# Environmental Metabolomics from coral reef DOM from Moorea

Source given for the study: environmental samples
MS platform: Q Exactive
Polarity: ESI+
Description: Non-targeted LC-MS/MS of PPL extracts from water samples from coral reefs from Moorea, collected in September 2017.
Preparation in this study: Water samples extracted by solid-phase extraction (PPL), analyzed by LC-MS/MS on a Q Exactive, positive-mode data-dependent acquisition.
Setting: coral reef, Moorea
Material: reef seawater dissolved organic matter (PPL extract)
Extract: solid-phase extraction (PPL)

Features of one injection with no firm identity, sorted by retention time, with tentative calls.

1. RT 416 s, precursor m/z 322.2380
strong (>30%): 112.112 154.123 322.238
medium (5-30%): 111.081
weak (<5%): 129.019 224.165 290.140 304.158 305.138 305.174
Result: By mass alone: 154.123 C9H16NO+, 112.112 C7H14N+, 111.081 C7H11O+. No confident formula. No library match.

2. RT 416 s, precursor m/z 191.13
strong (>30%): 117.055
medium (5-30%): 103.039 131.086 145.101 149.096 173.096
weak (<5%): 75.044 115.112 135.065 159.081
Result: By mass alone: 149.096 C10H13O+, 145.101 C11H13+, 131.086 C10H11+. No confident formula. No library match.

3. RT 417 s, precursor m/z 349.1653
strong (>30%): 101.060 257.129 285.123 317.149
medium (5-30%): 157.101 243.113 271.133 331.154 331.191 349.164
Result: By mass alone: 157.101 C12H13+, 101.060 C5H9O2+. No confident formula. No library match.

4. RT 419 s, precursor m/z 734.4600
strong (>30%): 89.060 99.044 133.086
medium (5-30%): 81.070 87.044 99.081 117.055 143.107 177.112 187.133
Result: By mass alone: 143.107 C8H15O2+, 133.086 C6H13O3+, 117.055 C5H9O3+, 99.081 C6H11O+, 99.044 C5H7O2+, 89.060 C4H9O2+, 87.044 C4H7O2+, 81.070 C6H9+. Commonly read as 133.086 (polyethylene glycol unit), 89.060 (polyethylene glycol unit), though other structures fit. No confident formula. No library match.

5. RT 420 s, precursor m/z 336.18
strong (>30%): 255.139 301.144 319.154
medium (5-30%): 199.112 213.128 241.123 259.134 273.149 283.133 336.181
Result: No confident formula. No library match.

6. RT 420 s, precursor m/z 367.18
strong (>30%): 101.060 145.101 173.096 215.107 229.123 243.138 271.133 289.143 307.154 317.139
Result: Likely calcium adduct ion: CaC18H31O5+. (p = 0.52)

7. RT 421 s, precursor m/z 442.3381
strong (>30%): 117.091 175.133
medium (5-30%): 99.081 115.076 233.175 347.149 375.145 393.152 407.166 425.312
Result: By mass alone: 117.091 C6H13O2+, 115.076 C6H11O2+, 99.081 C6H11O+. No confident formula. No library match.

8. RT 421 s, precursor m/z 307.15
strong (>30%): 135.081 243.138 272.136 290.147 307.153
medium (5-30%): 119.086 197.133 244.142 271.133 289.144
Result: By mass alone: 135.081 C9H11O+, 119.086 C9H11+. No confident formula. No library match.

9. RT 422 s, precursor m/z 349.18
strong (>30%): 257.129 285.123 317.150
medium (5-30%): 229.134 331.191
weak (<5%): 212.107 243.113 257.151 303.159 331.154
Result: Likely metal adduct ion. (p = 0.55)

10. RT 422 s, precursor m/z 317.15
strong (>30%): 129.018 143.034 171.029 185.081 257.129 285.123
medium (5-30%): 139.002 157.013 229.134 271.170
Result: By mass alone: 143.034 C6H7O4+, 129.018 C5H5O4+. No confident formula. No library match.

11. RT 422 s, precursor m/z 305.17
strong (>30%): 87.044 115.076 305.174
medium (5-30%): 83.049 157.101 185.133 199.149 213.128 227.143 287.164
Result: By mass alone: 157.101 C12H13+, 115.076 C6H11O2+, 87.044 C4H7O2+, 83.049 C5H7O+. No confident formula. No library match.

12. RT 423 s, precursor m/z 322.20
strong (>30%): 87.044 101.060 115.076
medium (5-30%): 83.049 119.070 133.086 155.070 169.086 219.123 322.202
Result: By mass alone: 169.086 C9H13O3+, 155.070 C8H11O3+, 133.086 C6H13O3+, 119.070 C5H11O3+, 115.076 C6H11O2+, 101.060 C5H9O2+, 87.044 C4H7O2+, 83.049 C5H7O+. No confident formula. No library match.

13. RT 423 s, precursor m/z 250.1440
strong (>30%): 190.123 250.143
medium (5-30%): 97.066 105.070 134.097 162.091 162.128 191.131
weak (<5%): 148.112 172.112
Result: By mass alone: 172.112 C12H14N+, 162.128 C11H16N+, 148.112 C10H14N+, 134.097 C9H12N+, 105.070 C8H9+. No confident formula. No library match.

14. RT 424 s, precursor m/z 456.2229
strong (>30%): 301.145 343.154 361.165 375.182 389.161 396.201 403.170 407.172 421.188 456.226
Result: No confident formula. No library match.

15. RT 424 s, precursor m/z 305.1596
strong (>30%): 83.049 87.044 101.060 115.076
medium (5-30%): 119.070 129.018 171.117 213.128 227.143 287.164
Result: By mass alone: 129.018 C5H5O4+, 119.070 C5H11O3+, 115.076 C6H11O2+, 101.060 C5H9O2+, 87.044 C4H7O2+, 83.049 C5H7O+. No confident formula. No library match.

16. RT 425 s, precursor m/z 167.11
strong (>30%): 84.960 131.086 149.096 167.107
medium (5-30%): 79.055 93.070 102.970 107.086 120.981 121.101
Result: No confident formula. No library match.

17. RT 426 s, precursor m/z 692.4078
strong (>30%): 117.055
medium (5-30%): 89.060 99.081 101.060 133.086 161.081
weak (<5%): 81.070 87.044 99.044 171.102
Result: By mass alone: 161.081 C7H13O4+, 133.086 C6H13O3+, 117.055 C5H9O3+, 101.060 C5H9O2+, 99.081 C6H11O+, 89.060 C4H9O2+. No confident formula. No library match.

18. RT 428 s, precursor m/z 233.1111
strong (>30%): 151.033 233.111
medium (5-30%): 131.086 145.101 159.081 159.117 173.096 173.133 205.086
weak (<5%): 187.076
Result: By mass alone: 173.133 C13H17+, 159.117 C12H15+, 145.101 C11H13+, 131.086 C10H11+. No confident formula. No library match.

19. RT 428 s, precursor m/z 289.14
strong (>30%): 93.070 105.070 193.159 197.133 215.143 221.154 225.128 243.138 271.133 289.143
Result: By mass alone: 105.070 C8H9+, 93.070 C7H9+. No confident formula. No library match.

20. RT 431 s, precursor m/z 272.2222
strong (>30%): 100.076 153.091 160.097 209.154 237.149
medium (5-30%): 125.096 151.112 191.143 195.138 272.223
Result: By mass alone: 160.097 C7H14NO3+, 125.096 C8H13O+, 100.076 C5H10NO+. No confident formula. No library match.

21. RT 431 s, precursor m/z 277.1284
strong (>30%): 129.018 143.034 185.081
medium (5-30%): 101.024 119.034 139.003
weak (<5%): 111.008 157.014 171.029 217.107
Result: By mass alone: 143.034 C6H7O4+, 129.018 C5H5O4+, 119.034 C4H7O4+, 101.024 C4H5O3+. No confident formula. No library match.

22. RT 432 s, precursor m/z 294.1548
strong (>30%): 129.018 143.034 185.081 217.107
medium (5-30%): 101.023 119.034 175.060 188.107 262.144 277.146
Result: By mass alone: 119.034 C4H7O4+, 101.023 C4H5O3+. No confident formula. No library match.

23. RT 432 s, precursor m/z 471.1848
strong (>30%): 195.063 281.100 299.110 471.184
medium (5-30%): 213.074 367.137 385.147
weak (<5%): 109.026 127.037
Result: No confident formula. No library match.

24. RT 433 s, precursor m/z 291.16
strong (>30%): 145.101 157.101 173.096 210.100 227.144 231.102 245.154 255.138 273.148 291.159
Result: By mass alone: 157.101 C12H13+, 145.101 C11H13+. No confident formula. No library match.

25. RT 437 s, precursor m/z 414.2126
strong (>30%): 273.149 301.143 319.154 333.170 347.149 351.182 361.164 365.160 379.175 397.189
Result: No confident formula. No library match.

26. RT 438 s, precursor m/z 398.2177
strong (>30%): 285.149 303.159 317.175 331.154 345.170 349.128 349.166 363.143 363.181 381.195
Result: No confident formula. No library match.

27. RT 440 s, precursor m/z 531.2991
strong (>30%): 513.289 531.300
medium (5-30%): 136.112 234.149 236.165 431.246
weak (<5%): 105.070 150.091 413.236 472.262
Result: By mass alone: 150.091 C9H12NO+, 136.112 C9H14N+, 105.070 C8H9+. No confident formula. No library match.

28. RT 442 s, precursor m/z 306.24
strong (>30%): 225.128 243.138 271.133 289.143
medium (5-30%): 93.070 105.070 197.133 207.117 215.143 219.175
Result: By mass alone: 105.070 C8H9+, 93.070 C7H9+. No confident formula. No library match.

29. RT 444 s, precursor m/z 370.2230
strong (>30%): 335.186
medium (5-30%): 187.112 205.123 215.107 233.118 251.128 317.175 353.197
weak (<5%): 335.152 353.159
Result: No confident formula. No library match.

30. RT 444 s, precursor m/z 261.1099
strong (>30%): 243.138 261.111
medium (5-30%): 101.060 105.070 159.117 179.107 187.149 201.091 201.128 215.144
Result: By mass alone: 159.117 C12H15+, 105.070 C8H9+, 101.060 C5H9O2+. No confident formula. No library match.

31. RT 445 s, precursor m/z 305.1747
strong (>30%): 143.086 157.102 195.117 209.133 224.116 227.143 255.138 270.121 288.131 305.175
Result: By mass alone: 157.102 C12H13+, 143.086 C11H11+. No confident formula. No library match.

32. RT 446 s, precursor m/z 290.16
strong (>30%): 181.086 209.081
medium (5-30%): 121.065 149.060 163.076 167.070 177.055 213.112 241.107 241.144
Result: No confident formula. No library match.

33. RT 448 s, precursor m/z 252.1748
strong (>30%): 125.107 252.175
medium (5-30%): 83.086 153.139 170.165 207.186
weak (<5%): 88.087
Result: No confident formula. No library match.

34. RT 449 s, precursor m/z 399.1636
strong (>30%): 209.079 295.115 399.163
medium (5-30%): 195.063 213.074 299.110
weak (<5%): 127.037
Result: No confident formula. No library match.
